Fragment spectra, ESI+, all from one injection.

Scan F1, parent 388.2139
388.2159 (100) "C19H34NO5S+ precursor", 267.1944 (42) "C16H27O3+", 249.1854 (19) "C16H25O2+", 151.1135 (12) "C10H15O+", 99.0818 (11) "C6H11O+",
268.1996 (10), 133.1029 (10), 250.1861 (9), 122.0280 (8) "C3H8NO2S+", 107.0892 (6)
Best ion formula, uncertain: C19H34NO5S+. tR 235 s.

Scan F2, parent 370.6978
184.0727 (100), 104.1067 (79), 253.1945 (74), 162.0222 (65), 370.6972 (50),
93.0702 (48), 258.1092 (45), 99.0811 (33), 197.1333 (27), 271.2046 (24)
Small ions: 104.1067 C5H14NO+. tR 241 s.

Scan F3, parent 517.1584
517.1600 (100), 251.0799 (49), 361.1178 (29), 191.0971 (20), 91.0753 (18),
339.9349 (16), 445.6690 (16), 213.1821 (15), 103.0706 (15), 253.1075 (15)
Small ions: 91.0753 C4H11O2+. tR 247 s.

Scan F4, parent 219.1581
201.1479 (100) "C11H21O3+ (loss of H2O)", 127.1111 (73) "C8H15O+ (loss of C3H8O3)", 109.1053 (21), 145.1200 (18), 163.1313 (17) "C8H19O3+ (loss of C3H4O)",
202.1452 (15), 128.1143 (15), 145.1013 (13), 127.1354 (12), 128.1382 (12)
Likely the lipid MG 8:0 (C11H22O4, [M+H]+). A better scan would help confirm this. tR 248 s.

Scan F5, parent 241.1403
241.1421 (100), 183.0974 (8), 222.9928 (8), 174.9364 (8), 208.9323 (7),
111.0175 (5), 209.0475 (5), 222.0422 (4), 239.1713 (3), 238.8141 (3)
Ion formula C11H22NaO4+; adduct and structure open. This ion alone may not settle the call. tR 253 s.

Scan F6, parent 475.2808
475.2809 (100) "C23H43N2O6S+ precursor", 279.2316 (49) "C18H31O2+", 297.2402 (41) "C18H33O3+", 162.0221 (16) "C5H8NO3S+", 280.2327 (12),
458.2599 (12) "C23H40NO6S+ (loss of NH3)", 298.2441 (12), 261.2211 (11) "C18H29O+", 179.0511 (11), 153.1282 (8) "C10H17O+"
Best ion formula, uncertain: C23H43N2O6S+. A better scan would help confirm this. tR 256 s.

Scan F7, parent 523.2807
523.2840 (100) "C25H44N2NaO6S+ precursor", 507.5008 (51), 388.9888 (30), 488.3095 (28), 179.0477 (26),
397.2819 (26), 291.0132 (26), 431.2776 (25), 91.0542 (24) "C7H7+", 136.0566 (24)
Best ion formula, uncertain: C25H44N2NaO6S+. This ion alone may not settle the call. tR 268 s.

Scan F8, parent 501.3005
501.2984 (100) "C25H45N2O6S+ precursor", 464.2786 (81), 465.2867 (50), 162.0210 (35) "C5H8NO3S+", 306.2497 (34) "C16H36NO2S+",
323.2587 (29) "C20H35O3+", 339.2707 (29), 309.3152 (26) "C21H41O+", 233.0782 (26), 305.2491 (26)
Best ion formula, uncertain: C25H45N2O6S+. A better scan would help confirm this. tR 269 s.
Candidates for C25H44N2O6S [M+H]+, with the chance of each: CCCCCCCCCCC=CC=CC(SCC(N)C(=O)NCC(=O)O)C(O)CCCC(=O)O, p=0.26; other, p=0.74

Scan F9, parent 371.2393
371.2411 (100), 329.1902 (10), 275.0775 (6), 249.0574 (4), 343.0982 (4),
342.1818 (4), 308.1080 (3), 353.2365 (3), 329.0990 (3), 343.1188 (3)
Best ion formula, uncertain: C18H36NaO6+. This ion alone may not settle the call. tR 276 s.

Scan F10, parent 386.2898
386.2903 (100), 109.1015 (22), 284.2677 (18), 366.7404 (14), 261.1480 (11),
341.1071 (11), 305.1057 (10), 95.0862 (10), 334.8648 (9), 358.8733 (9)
Best ion formula, uncertain: C21H40NO5+. tR 286 s.

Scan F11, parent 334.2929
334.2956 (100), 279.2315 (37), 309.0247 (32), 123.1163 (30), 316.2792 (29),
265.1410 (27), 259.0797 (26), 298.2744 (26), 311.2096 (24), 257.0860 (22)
Best ion formula, uncertain: C18H40NO4+. This ion alone may not settle the call. Much of the strong signal is not assigned to this ion. tR 289 s.

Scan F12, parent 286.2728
268.2634 (100) "C17H34NO+ (loss of H2O)", 269.2652 (38), 238.2552 (21) "C16H32N+ (loss of CH4O2)", 113.0613 (17) "C6H9O2+", 250.2452 (14),
199.9999 (13), 235.0133 (13), 220.9367 (12), 240.2322 (12) "C15H30NO+ (loss of C2H6O)", 198.1903 (11)
C17H36NO2+; most likely C17H35NO2 as [M+H]+. No structure assigned. tR 310 s.

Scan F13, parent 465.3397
157.1227 (100) "C9H17O2+", 215.1664 (36) "C12H23O3+", 115.0751 (33) "C6H11O2+", 465.3450 (30) "C24H49O8+ precursor", 99.0813 (28) "C6H11O+",
117.0908 (22) "C6H13O2+", 233.1764 (18) "C12H25O4+", 159.1334 (17), 175.1325 (16) "C9H19O3+", 273.2031 (15) "C15H29O4+"
Best ion formula, uncertain: C24H49O8+. A better scan would help confirm this. tR 320 s.

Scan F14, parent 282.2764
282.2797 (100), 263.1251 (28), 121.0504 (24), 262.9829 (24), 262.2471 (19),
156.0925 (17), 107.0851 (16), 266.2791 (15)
Best ion formula, uncertain: C18H36NO+. A better scan would help confirm this. tR 330 s.

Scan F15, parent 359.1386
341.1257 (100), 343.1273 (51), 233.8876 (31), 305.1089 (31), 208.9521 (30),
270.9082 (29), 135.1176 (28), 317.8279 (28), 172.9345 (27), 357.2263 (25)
Precursor loses H2O to 341.1257, 3 H2O to 305.1089. Small ions: 135.1176 C10H15+. tR 331 s.

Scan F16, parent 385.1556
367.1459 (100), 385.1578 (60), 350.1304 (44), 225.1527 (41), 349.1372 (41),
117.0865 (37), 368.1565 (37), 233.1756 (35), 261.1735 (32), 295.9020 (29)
Precursor loses H2O to 367.1459, 2 H2O to 349.1372. tR 354 s.

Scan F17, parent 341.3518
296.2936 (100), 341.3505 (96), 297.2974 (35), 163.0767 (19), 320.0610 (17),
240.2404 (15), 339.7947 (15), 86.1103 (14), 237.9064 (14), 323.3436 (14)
Ion formula C21H45N2O+; adduct and structure open. A better scan would help confirm this. tR 355 s.

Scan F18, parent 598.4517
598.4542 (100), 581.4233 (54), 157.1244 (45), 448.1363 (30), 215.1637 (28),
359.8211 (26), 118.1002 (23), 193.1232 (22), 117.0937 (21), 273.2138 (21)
Ion formula C30H64NO10+; adduct and structure open. A better scan would help confirm this. tR 356 s.

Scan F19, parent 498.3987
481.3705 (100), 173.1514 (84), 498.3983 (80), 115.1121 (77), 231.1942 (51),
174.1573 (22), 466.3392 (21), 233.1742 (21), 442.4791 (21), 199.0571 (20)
Ion formula C25H56NO8+; adduct and structure open. A better scan would help confirm this. Much of the strong signal is not assigned to this ion. tR 359 s.

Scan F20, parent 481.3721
173.1549 (100) "C10H21O2+", 231.1943 (70) "C13H27O3+", 115.1123 (69) "C7H15O+", 481.3669 (45), 174.1556 (38),
191.1611 (30), 233.1695 (24), 117.0908 (22) "C6H13O2+", 175.1343 (22) "C9H19O3+", 101.0968 (18) "C6H13O+"
C25H53O8+; most likely C25H52O8 as [M+H]+. No structure assigned. Likely class: Organooxygen compounds. A better scan would help confirm this. tR 360 s.
Candidates for C25H52O8 [M+H]+, with the chance of each: CCCCOCC(C)OCC(C)OCC(C)OCC(C)OCC(C)OCC(C)OCC(C)O, p=0.14; CC(C)COC(C)COC(C)COC(C)COC(C)COC(C)COC(C)COC(C)CO, p=0.13; CCCCOC(C)COC(C)COC(C)COC(C)COC(C)COC(C)COC(C)CO, p=0.05; CCC(C)OCC(C)OCC(C)OCC(C)OCC(C)OCC(C)OCC(C)OCC(C)O, p=0.04; other, p=0.64

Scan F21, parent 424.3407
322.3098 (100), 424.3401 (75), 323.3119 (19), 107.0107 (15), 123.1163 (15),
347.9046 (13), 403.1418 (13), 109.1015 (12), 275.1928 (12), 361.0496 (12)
Candidate ion formulas, none certain: C25H46NO4+ 0.21. tR 361 s.

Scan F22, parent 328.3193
310.3106 (100) "C20H40NO+ (loss of H2O)", 311.3098 (25), 95.0879 (15), 124.1084 (14), 120.0685 (12),
137.0577 (12), 268.2635 (12) "C17H34NO+ (loss of C3H8O)", 292.2948 (12), 213.0225 (10), 280.2975 (10) "C19H38N+ (loss of CH4O2)"
Best ion formula, uncertain: C20H42NO2+. tR 362 s.
Candidates for C20H41NO2 [M+H]+, with the chance of each: N,N-Dimethylsphingosine, CCCCCCCCCCCCCC=CC(O)C(CO)N(C)C, p=0.12; 2-(methylamino)nonadec-4-ene-1,3-diol, CCCCCCCCCCCCCCC=CC(O)C(CO)NC, p=0.03; other, p=0.85

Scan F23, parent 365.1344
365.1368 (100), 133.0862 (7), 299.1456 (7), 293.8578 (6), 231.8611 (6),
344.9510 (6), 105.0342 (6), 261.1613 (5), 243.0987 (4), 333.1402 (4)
Ion formula C20H22NaO5+; adduct and structure open. This ion alone may not settle the call. tR 363 s.

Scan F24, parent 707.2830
365.1359 (100), 366.1396 (30), 189.1608 (14), 219.0161 (13) "C7H7O8+", 567.8692 (13),
705.3708 (13), 499.2264 (12), 614.1341 (11), 583.7919 (11), 385.3368 (10)
[2M+Na]+ of C20H22O5; probably Di(propylene glycol) dibenzoate, CC(COCC(C)OC(=O)c1ccccc1)OC(=O)c1ccccc1 or a near isomer. Likely class: Benzene and substituted derivatives. This ion alone may not settle the call. tR 368 s.

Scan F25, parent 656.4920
656.4966 (100) "C33H70NO11+ precursor", 157.1241 (29) "C9H17O2+", 215.1642 (26) "C12H23O3+", 639.4677 (21) "C33H67O11+ (loss of NH3)", 99.0793 (18) "C6H11O+",
640.4709 (11) "C32H66NO11+ (loss of CH4)", 273.2042 (10) "C15H29O4+", 115.0742 (10) "C6H11O2+", 639.4185 (8), 619.4057 (7)
Ion formula C33H70NO11+; adduct and structure open. A better scan would help confirm this. tR 376 s.

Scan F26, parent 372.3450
372.3488 (100) "C22H46NO3+ precursor", 283.2624 (99) "C18H35O2+ (loss of C4H11NO)", 284.2643 (24), 268.2612 (17) "C17H34NO+", 121.0962 (14),
88.0786 (11), 275.1600 (11), 283.3231 (10), 370.3305 (10), 292.8139 (10)
Best ion formula, uncertain: C22H46NO3+. A better scan would help confirm this. tR 376 s.

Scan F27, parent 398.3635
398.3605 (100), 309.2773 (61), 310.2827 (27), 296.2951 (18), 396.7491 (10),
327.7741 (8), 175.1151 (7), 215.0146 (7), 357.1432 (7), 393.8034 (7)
Best ion formula, uncertain: C24H48NO3+. tR 384 s.

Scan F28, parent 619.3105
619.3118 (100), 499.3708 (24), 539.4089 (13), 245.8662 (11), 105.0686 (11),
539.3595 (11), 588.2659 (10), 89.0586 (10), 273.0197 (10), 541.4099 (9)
Precursor loses CH5N to 588.2659, SO3 to 539.3595. Small ions: 89.0586 C4H9O2+. tR 386 s.

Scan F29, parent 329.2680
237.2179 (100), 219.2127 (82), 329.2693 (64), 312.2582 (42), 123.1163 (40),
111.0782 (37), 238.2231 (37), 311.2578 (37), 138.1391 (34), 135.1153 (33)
Ion formula C19H37O4+; adduct and structure open. Much of the strong signal is not assigned to this ion. tR 403 s.

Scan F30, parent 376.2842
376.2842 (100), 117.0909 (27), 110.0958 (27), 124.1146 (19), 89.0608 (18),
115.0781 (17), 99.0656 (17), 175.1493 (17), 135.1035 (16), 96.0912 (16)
Best ion formula, uncertain: C23H38NO3+. tR 408 s.

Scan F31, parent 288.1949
119.0853 (100) "C9H11+", 135.0813 (55) "C9H11O+", 120.0891 (29), 91.0535 (20) "C7H7+", 107.0516 (20),
136.0843 (19), 95.0512 (13), 187.8759 (13), 244.1053 (12), 113.0604 (8) "C6H9O2+"
C18H26NO2+; most likely C18H22O2 as [M+NH4]+. No structure assigned. Likely class: Benzene and substituted derivatives. A better scan would help confirm this. tR 415 s.

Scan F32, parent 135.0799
135.0791 (100) "C9H11O+ precursor", 107.0476 (22) "C7H7O+ (loss of C2H4)", 115.9623 (20), 77.0397 (16) "C6H5+ (loss of C3H6O)"
C9H11O+; most likely C9H10O as [M+H]+. No structure assigned. tR 415 s.
Candidates for C9H10O [M+H]+, with the chance of each: (6-ethylcyclohexa-2,4-dien-1-ylidene)methanone, CCC1C=CC=CC1=C=O, p=0.28; Chromane, c1ccc2c(c1)CCCO2, p=0.10; 6-methylcyclohepta-1,3,5-triene-1-carbaldehyde, CC1=CC=CC=C(C=O)C1, p=0.08; Allyl phenyl ether, C=CCOc1ccccc1, p=0.04; other, p=0.50

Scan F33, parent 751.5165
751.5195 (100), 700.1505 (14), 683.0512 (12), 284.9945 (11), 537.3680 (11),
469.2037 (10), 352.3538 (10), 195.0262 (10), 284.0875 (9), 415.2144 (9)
Best ion formula, uncertain: C37H76NaO13+. This ion alone may not settle the call. tR 415 s.

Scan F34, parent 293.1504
143.0467 (100) "C8H8NaO+", 263.1025 (34) "C16H16NaO2+ (loss of C2H6)", 161.0568 (19) "C8H10NaO2+", 293.1527 (19) "C18H22NaO2+ precursor", 186.8946 (16),
144.0511 (16), 162.0649 (13), 244.2125 (13), 143.1005 (11), 264.1107 (11)
Best ion formula, uncertain: C18H22NaO2+. This ion alone may not settle the call. tR 416 s.

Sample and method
Organism or sample type: Homo sapiens
Acquired on: maXis
Time: Week 6
Material: skin swab, armpit
Method: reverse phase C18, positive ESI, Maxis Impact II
Clinical group: healthy
Study: Lululemon clothes study
